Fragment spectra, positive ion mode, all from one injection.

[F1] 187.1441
70.0654, 15 C4H8N+
72.0446, 4 C3H6NO+
72.0811, 3
83.0859, 2
86.0965, 38 C5H12N+
88.0216, 7
110.0710, 4
118.0650, 20
128.0704, 3
128.1069, 46 C7H14NO+
129.1105, 3
143.0730, 3
144.0807, 19
145.1335, 56 C7H17N2O+
146.0600, 100
146.1370, 2
170.0627, 14
187.1438, 12 C9H19N2O2+ precursor
Interpretation: Ion C9H19N2O2+, likely [M+H]+ of C9H18N2O2; structure open. Retention time: 76 s.
Possible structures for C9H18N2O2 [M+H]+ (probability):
N-(5-acetamidopentyl)acetamide, CC(=O)NCCCCCNC(C)=O, p=14%
N-(4-acetamidobutyl)propanamide, CCC(=O)NCCCCNC(C)=O (in silico), p=5%
none of these, p=81%

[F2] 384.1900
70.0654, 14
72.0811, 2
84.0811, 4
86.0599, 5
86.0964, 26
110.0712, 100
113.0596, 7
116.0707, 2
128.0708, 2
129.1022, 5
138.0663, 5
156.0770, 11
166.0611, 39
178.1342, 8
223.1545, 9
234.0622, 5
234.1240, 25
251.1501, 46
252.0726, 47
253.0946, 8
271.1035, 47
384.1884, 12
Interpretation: Small ions: 129.1022 C6H13N2O+, 113.0596 C6H9O2+, 110.0712 C5H8N3+, 86.0964 C5H12N+, 70.0654 C4H8N+. Retention time: 75 s.

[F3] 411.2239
70.0654, 100 C4H8N+
71.0687, 3
72.0809, 10 C4H10N+
74.0602, 10 C3H8NO+
84.0444, 3
84.0808, 6 C5H10N+
98.0602, 11 C5H8NO+
112.0867, 24 C5H10N3+
116.0706, 24 C5H10NO2+
126.0550, 14 C6H8NO2+
127.0865, 13 C6H11N2O+
129.1019, 7 C6H13N2O+
155.0814, 18 C7H11N2O2+
157.1083, 6 C6H13N4O+
167.1180, 7 C9H15N2O+
171.1123, 17 C8H15N2O2+
195.1132, 11 C10H15N2O2+
199.1074, 28 C9H15N2O3+
217.1184, 8 C9H17N2O4+
296.1606, 9 C14H22N3O4+
314.1706, 17 C14H24N3O5+
411.2198, 41 C19H31N4O6+ precursor
Interpretation: [M+H]+ of C19H30N4O6; a weak lead is CC(O)C(NC(=O)C1CCCN1C(=O)C1CCCN1)C(=O)N1CCCC1C(=O)O or something close to it. Retention time: 66 s.
Possible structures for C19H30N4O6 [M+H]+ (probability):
CC(O)C(NC(=O)C1CCCN1C(=O)C1CCCN1)C(=O)N1CCCC1C(=O)O, p=59%
none of these, p=41%

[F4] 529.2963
70.0654, 100 C4H8N+
71.0689, 2
72.0811, 4
80.8792, 3
82.1154, 3
86.0964, 22 C5H12N+
115.0869, 3
129.1019, 6 C6H13N2O+
155.0812, 3
167.0815, 7 C8H11N2O2+
184.1074, 5 C8H14N3O2+
185.1650, 11 C10H21N2O+
194.2348, 3
203.0659, 13 C7H11N2O5+
212.1024, 29 C9H14N3O3+
220.0928, 10 C7H14N3O5+
299.1345, 6 C12H19N4O5+
300.1205, 14 C14H20O7+•
317.1454, 86 C12H21N4O6+
318.1504, 4
332.1454, 4 C13H22N3O7+
348.8532, 3
Interpretation: [M+H]+ of C23H40N6O8; a weak lead is CCC(C)C(N)C(=O)NC(C(=O)N1CCCC1C(=O)NC(CC(N)=O)C(=O)NC(CO)C(=O)O)C(C)C or something close to it. Retention time: 77 s.

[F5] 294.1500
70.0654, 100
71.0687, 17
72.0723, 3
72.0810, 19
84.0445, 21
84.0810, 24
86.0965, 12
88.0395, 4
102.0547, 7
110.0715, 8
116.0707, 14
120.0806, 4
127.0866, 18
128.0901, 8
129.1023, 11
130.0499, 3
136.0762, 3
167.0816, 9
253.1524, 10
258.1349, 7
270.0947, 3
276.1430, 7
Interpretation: Small ions: 129.1023 C6H13N2O+, 127.0866 C6H11N2O+, 116.0707 C5H10NO2+, 110.0715 C5H8N3+, 102.0547 C4H8NO2+, 86.0965 C5H12N+, 84.0810 C5H10N+, 84.0445 C4H6NO+, 72.0810 C4H10N+, 70.0654 C4H8N+. Retention time: 66 s.

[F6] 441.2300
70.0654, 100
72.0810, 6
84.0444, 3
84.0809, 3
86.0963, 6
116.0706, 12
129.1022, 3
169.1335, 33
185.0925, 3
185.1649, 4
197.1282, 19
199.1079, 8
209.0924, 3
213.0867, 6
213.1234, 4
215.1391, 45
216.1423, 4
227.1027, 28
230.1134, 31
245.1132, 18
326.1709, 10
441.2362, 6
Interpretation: Small ions: 169.1335 C9H17N2O+, 116.0706 C5H10NO2+, 86.0963 C5H12N+, 72.0810 C4H10N+, 70.0654 C4H8N+. Retention time: 86 s.

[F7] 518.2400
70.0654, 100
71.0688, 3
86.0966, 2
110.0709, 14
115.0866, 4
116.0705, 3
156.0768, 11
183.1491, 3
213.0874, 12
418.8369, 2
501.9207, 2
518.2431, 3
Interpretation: Small ions: 156.0768 C6H10N3O2+, 110.0709 C5H8N3+, 70.0654 C4H8N+. Retention time: 85 s.

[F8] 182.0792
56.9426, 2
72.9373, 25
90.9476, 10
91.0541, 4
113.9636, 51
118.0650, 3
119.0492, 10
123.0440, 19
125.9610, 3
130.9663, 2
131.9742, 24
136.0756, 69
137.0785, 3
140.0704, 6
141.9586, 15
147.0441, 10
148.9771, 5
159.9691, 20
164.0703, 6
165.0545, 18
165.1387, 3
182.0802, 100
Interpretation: Small ions: 140.0704 C7H10NO2+, 136.0756 C8H10NO+, 123.0440 C7H7O2+, 91.0541 C7H7+. Retention time: 84 s.

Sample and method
Organism or sample type: Escherichia coli
MS platform: Q Exactive
Preparation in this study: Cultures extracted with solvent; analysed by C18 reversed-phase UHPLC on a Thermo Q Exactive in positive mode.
Method: C18 RP-UHPLC positive, Q Exactive
Study: cheese cultures - Jan 2018
Accession: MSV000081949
